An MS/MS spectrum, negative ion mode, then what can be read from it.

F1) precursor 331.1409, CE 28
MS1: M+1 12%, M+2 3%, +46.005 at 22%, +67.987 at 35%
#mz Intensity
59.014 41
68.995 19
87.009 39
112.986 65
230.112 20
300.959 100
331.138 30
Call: Tentative composition C15H23O8-. A better scan would help confirm this. RT 772 s.

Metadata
Organism or sample type: Mus musculus
MS platform: Thermo Q Exactive HF hybrid Orbitrap
Preparation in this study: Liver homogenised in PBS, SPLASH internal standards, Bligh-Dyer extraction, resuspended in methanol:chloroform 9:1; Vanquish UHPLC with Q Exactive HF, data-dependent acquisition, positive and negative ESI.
Material: liver
Medium: standard chow diet
Dataset: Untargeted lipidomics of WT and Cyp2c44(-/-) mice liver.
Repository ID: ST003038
